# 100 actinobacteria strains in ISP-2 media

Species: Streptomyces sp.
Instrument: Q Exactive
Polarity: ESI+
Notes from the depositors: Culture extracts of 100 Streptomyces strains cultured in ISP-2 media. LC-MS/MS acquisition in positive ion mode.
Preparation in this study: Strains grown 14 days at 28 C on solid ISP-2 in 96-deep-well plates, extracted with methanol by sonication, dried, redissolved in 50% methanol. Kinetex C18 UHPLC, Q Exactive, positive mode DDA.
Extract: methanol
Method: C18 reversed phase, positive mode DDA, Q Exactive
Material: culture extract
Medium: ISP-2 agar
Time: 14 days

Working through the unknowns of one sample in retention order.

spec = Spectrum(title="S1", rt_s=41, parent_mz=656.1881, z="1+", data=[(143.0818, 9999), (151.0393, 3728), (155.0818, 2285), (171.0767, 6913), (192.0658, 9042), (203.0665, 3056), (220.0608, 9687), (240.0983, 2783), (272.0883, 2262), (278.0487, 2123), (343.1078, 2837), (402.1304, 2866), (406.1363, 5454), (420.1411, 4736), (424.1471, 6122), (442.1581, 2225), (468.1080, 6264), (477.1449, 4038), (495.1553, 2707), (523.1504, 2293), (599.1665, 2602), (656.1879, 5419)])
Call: Fragments with one fitting formula: 143.0818 C6H11N2O2+.

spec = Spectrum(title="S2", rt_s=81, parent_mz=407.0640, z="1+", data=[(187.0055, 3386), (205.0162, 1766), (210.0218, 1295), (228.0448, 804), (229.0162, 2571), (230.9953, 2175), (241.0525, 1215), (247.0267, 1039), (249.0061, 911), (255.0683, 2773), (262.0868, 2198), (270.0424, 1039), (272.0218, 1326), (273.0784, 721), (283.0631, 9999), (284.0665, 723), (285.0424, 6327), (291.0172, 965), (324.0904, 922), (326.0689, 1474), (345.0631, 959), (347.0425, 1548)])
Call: Probably not a sample metabolite as such: iron adduct ion, FeC14H23O10+. Confidence 0.87.

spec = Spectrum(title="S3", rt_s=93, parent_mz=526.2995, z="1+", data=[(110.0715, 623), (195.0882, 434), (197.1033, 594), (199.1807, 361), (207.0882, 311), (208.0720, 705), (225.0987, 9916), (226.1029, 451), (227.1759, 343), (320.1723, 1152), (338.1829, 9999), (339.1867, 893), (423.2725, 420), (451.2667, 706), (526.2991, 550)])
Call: Best ion formula, uncertain: C23H40N7O7+. Confidence 0.63.
Possible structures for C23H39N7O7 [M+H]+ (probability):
0.11 CC(C)CC(NC(=O)C(CC(C)C)NC(=O)C(Cc1cnc[nH]1)NC(=O)C(N)CO)C(=O)NCC(=O)O (in silico)
0.89 not listed
Annotated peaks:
110.0715: C5H8N3+
195.0882: C8H11N4O2+
197.1033: C8H13N4O2+
208.0720: C9H10N3O3+
225.0987: C9H13N4O3+
320.1723: C15H22N5O3+
338.1829: C15H24N5O4+
423.2725: C20H35N6O4+
451.2667: C21H35N6O5+ (loss of C2H5NO2)
526.2991: precursor

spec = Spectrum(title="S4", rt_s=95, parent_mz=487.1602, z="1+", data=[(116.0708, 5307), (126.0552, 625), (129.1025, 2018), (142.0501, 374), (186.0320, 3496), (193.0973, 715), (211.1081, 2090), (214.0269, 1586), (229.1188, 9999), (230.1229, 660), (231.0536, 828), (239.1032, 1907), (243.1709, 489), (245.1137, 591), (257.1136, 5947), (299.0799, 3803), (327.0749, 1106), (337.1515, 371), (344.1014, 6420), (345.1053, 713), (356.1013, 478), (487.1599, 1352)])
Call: Fragments with one fitting formula: 129.1025 C6H13N2O+, 126.0552 C6H8NO2+, 116.0708 C5H10NO2+. Tentative formulas, best first: C26H23N4O6+ 0.34; C17H31N2O12S+ 0.12.

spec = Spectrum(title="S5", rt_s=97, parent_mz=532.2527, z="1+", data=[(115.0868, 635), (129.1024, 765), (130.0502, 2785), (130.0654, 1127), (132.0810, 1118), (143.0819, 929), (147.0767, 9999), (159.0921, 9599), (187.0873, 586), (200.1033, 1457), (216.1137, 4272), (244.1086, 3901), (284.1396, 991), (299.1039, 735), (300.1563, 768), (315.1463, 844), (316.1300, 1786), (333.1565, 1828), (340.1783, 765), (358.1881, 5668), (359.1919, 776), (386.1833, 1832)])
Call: Best ion formula, uncertain: C24H34N7O7+. Confidence 0.58.
Possible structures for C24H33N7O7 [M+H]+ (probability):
0.08 CC(N)C(=O)NC(C)C(=O)NCC(=O)NC(Cc1c[nH]c2ccccc12)C(=O)NC(CCC(=O)O)C(N)=O (in silico)
0.03 CC(N)C(=O)NC(CCC(N)=O)C(=O)NC(Cc1c[nH]c2ccccc12)C(=O)NC(CCC(N)=O)C(=O)O (in silico)
0.89 not listed
Annotated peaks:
115.0868: C5H11N2O+
129.1024: C6H13N2O+
130.0502: C5H8NO3+
130.0654: C9H8N+
132.0810: C9H10N+
143.0819: C6H11N2O2+
147.0767: C5H11N2O3+
159.0921: C10H11N2+
187.0873: C11H11N2O+
200.1033: C8H14N3O3+
216.1137: C12H14N3O+
244.1086: C13H14N3O2+
284.1396: C16H18N3O2+
299.1039: C16H15N2O4+
316.1300: C16H18N3O4+
333.1565: C16H21N4O4+
358.1881: C18H24N5O3+
386.1833: C19H24N5O4+

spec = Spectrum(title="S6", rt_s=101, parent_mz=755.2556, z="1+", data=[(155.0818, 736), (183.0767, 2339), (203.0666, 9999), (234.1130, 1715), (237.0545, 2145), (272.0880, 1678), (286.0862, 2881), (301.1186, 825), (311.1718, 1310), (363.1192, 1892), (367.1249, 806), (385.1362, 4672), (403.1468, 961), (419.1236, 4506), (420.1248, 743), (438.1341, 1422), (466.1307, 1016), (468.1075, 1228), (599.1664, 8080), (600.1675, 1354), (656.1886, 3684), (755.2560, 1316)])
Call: Tentative formulas, best first: C39H39N4O12+ 0.17; C42H40N2NaO10+ 0.11.

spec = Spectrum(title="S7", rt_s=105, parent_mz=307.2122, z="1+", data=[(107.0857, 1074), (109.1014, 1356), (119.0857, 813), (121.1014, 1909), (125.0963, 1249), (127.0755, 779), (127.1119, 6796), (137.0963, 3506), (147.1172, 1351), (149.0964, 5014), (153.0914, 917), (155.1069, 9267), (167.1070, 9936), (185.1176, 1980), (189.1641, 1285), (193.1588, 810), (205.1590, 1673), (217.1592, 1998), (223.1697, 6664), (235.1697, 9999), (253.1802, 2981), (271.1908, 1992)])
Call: Mass differences fit 2 H2O to 271.1908, 3 H2O to 253.1802. Tentative formulas, best first: C15H31O6+ 0.78. The first would be C15H30O6 as [M+H]+. If C15H31O6+: main product ions: 271.1908 C15H27O4+, 253.1802 C15H25O3+, 235.1697 C15H23O2+, 223.1697 C14H23O2+, 217.1592 C15H21O+, 205.1590 C14H21O+, 193.1588 C13H21O+, 189.1641 C14H21+, 167.1070 C10H15O2+, 155.1069 C9H15O2+, 153.0914 C9H13O2+, 149.0964 C10H13O+, 147.1172 C11H15+, 137.0963 C9H13O+, 127.1119 C8H15O+, 127.0755 C7H11O2+, 125.0963 C8H13O+, 121.1014 C9H13+, 119.0857 C9H11+, 109.1014 C8H13+, 107.0857 C8H11+.

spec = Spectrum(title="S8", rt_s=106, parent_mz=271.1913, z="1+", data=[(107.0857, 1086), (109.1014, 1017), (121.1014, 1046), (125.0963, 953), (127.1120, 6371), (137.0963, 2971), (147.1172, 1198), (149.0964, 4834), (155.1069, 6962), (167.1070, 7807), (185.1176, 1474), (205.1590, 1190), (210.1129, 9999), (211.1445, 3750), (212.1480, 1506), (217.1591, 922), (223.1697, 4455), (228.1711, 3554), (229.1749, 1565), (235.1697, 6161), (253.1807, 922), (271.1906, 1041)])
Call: C15H27O4+; most likely C15H26O4 as [M+H]+. No structure assigned. Confidence 0.78.
Annotated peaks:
107.0857: C8H11+
109.1014: C8H13+
121.1014: C9H13+
125.0963: C8H13O+
127.1120: C8H15O+
137.0963: C9H13O+
147.1172: C11H15+
149.0964: C10H13O+
155.1069: C9H15O2+
167.1070: C10H15O2+
185.1176: C10H17O3+ (loss of C5H10O)
205.1590: C14H21O+ (loss of CH6O3)
217.1591: C15H21O+ (loss of 3 H2O)
223.1697: C14H23O2+ (loss of CH4O2)
235.1697: C15H23O2+ (loss of 2 H2O)
253.1807: C15H25O3+ (loss of H2O)
271.1906: precursor

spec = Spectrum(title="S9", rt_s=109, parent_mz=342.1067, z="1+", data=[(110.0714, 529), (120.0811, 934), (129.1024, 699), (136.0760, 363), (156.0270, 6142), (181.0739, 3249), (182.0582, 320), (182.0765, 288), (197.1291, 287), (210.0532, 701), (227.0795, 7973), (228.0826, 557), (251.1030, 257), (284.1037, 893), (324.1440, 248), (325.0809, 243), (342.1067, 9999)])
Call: C15H17N3NaO5+; most likely C15H17N3O5 as [M+Na]+. No structure assigned. Confidence 0.83.
Possible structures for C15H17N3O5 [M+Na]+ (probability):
0.19 aspartyltryptophan, NC(CC(=O)O)C(=O)NC(Cc1c[nH]c2ccccc12)C(=O)O
0.08 O=C(CCC(=O)NC(Cc1c[nH]c2ccccc12)C(=O)O)NO
0.73 not listed
Annotated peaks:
110.0714: C5H8N3+
120.0811: C8H10N+
129.1024: C6H13N2O+
136.0760: C8H10NO+
156.0270: C4H7NNaO4+
181.0739: C10H10N2Na+
182.0582: C10H9NNaO+
210.0532: C11H9NNaO2+
227.0795: C11H12N2NaO2+
284.1037: C15H14N3O3+ (loss of H3NaO2)
342.1067: precursor

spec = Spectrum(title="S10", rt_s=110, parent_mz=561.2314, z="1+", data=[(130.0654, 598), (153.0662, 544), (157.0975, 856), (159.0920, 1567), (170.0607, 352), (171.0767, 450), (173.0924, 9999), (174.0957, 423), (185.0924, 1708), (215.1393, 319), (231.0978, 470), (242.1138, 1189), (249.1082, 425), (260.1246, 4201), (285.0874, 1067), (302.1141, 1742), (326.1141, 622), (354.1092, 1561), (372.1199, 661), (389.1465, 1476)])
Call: Fragments with one fitting formula: 159.0920 C10H11N2+, 130.0654 C9H8N+. Tentative formulas, best first: C23H38N4O10P+ 0.16.

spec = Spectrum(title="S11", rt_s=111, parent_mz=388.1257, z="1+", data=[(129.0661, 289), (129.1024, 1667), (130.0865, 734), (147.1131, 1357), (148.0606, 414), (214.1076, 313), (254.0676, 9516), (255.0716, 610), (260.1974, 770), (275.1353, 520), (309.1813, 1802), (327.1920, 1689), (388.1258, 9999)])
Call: Fragments with one fitting formula: 147.1131 C6H15N2O2+, 130.0865 C6H12NO2+, 129.1024 C6H13N2O+.

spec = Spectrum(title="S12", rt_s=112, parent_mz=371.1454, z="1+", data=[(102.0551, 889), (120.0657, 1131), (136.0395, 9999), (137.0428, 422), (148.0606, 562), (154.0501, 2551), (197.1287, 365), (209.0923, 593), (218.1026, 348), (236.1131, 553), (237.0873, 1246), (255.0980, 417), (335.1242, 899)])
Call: Tentative formulas, best first: C16H23N2O8+ 0.51. The first would be C16H22N2O8 as [M+H]+. If C16H23N2O8+: fragments: 335.1242 C16H19N2O6+, 255.0980 C11H15N2O5+, 237.0873 C11H13N2O4+, 236.1131 C9H18NO6+, 209.0923 C10H13N2O3+, 154.0501 C7H8NO3+, 148.0606 C5H10NO4+, 136.0395 C7H6NO2+, 120.0657 C4H10NO3+, 102.0551 C4H8NO2+.

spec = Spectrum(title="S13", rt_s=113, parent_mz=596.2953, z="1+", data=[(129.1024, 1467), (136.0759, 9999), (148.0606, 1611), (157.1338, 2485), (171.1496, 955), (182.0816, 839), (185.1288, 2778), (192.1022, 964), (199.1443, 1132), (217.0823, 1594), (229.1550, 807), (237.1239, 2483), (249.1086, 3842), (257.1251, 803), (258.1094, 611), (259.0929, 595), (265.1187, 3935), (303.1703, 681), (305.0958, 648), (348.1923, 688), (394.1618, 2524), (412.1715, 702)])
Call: Fragments with one fitting formula: 171.1496 C9H19N2O+, 157.1338 C8H17N2O+, 136.0759 C8H10NO+, 129.1024 C6H13N2O+. Tentative formulas, best first: C32H42N3O8+ 0.11.

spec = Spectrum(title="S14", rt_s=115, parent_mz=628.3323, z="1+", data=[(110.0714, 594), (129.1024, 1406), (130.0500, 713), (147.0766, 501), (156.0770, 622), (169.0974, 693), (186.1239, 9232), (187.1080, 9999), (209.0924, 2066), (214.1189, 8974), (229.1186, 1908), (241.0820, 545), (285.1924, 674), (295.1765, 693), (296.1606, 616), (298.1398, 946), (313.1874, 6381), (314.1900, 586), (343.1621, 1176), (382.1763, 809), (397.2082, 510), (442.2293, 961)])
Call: Fragments with one fitting formula: 147.0766 C5H11N2O3+, 130.0500 C5H8NO3+, 129.1024 C6H13N2O+.

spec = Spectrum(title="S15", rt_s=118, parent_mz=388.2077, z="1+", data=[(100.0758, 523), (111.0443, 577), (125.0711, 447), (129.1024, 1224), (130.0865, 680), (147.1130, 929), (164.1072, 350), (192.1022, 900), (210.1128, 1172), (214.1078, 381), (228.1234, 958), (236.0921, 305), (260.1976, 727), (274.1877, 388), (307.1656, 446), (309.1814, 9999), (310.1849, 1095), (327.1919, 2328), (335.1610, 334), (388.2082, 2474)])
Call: C17H30N3O7+; most likely C17H29N3O7 as [M+H]+. No structure assigned. This scan alone may not settle the call. Confidence 0.87.
Annotated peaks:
100.0758: C5H10NO+
111.0443: C6H7O2+
125.0711: C6H9N2O+
129.1024: C6H13N2O+
130.0865: C6H12NO2+
147.1130: C6H15N2O2+
192.1022: C11H14NO2+
210.1128: C11H16NO3+
228.1234: C11H18NO4+
260.1976: C12H26N3O3+
307.1656: C16H23N2O4+ (loss of CH7NO3)
309.1814: C16H25N2O4+ (loss of CH5NO3)
327.1919: C16H27N2O5+ (loss of CH3NO2)
388.2082: precursor

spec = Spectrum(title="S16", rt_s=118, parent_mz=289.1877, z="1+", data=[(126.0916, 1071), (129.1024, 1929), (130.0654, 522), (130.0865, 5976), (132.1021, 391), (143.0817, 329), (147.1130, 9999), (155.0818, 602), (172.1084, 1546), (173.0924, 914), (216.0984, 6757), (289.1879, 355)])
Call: Best ion formula, uncertain: C12H25N4O4+. Confidence 0.63.
Possible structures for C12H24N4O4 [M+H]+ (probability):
0.14 alanylalanyllysine, CC(N)C(=O)NC(C)C(=O)NC(CCCCN)C(=O)O
0.86 not listed
Annotated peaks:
126.0916: C7H12NO+
129.1024: C6H13N2O+
130.0654: C9H8N+
130.0865: C6H12NO2+
147.1130: C6H15N2O2+
155.0818: C7H11N2O2+
172.1084: C7H14N3O2+
173.0924: C7H13N2O3+
216.0984: C8H14N3O4+ (loss of C4H11N)
289.1879: precursor

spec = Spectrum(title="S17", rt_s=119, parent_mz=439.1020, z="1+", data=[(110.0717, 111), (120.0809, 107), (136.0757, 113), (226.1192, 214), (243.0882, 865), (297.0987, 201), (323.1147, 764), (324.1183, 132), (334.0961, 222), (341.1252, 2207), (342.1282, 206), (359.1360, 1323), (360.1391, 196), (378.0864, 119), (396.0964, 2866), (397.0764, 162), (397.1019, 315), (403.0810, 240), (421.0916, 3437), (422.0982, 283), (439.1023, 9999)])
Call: C17H20N4O8P+; most likely C17H19N4O8P as [M+H]+. No structure assigned. Confidence 0.84.
Possible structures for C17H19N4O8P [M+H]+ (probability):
0.14 Cc1cc2nc3c(O)nc(=O)nc-3n(CC(O)C(O)C3COP(=O)(O)O3)c2cc1C
0.86 not listed
Annotated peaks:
226.1192: C10H16N3O3+
323.1147: C15H20N2O4P+
334.0961: C15H17N3O4P+
341.1252: C17H17N4O4+ (loss of H3PO4)
359.1360: C17H19N4O5+ (loss of HPO3)
396.0964: C16H19N3O7P+ (loss of HNCO)
403.0810: C17H16N4O6P+ (loss of 2 H2O)
421.0916: C17H18N4O7P+ (loss of H2O)
439.1023: precursor

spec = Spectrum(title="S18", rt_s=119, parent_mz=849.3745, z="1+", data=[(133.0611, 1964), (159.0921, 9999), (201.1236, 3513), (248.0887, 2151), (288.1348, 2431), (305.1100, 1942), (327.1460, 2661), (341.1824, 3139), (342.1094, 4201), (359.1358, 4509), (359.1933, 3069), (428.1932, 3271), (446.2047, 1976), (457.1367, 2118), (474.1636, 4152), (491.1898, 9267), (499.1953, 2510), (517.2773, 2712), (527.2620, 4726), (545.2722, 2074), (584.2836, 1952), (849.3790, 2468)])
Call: Best ion formula, uncertain: C40H57N4O16+. This ion alone may not settle the call. Confidence 0.61.
Annotated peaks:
133.0611: C4H9N2O3+
159.0921: C10H11N2+
201.1236: C9H17N2O3+
248.0887: C8H14N3O6+
288.1348: C15H18N3O3+
305.1100: C10H17N4O7+
327.1460: C17H19N4O3+
342.1094: C17H16N3O5+
359.1358: C17H19N4O5+
359.1933: C15H27N4O6+
428.1932: C20H30NO9+
457.1367: C21H21N4O8+
474.1636: C23H26N2O9+•
499.1953: C27H31O9+
849.3790: precursor

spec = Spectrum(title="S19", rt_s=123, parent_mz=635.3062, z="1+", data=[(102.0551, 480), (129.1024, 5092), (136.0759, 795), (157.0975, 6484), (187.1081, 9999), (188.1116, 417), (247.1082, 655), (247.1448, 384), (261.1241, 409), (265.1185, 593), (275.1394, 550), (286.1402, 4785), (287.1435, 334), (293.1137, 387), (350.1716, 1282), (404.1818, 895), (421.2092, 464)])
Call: Fragments with one fitting formula: 136.0759 C8H10NO+, 129.1024 C6H13N2O+.

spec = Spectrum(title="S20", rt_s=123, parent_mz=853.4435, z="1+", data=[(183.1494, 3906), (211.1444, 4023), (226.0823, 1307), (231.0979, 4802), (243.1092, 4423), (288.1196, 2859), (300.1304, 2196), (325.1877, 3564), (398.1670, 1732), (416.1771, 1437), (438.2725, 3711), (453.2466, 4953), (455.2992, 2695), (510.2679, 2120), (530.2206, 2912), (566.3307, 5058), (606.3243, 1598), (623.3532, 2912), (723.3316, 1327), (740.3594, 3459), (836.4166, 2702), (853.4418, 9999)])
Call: Mass differences fit NH3 to 836.4166.

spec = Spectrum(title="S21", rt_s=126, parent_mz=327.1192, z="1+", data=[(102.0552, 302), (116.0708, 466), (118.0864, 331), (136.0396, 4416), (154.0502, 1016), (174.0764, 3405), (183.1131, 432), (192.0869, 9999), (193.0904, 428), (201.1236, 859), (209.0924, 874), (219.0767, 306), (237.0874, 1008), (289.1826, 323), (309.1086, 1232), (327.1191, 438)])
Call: Mass differences fit H2O to 309.1086. Tentative formulas, best first: C14H19N2O7+ 0.79. The first would be C14H18N2O7 as [M+H]+. If C14H19N2O7+: fragment formulas: 309.1086 C14H17N2O6+, 237.0874 C11H13N2O4+, 209.0924 C10H13N2O3+, 192.0869 C7H14NO5+, 183.1131 C9H15N2O2+, 174.0764 C7H12NO4+, 154.0502 C7H8NO3+, 136.0396 C7H6NO2+, 116.0708 C5H10NO2+.

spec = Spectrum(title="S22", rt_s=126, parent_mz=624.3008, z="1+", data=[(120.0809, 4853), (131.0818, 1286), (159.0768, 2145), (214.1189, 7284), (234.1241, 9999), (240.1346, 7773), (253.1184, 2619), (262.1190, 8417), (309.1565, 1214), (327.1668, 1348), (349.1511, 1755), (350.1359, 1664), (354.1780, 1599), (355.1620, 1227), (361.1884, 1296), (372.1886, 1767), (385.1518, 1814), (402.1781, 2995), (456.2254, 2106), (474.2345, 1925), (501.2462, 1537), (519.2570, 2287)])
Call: Fragments with one fitting formula: 120.0809 C8H10N+.
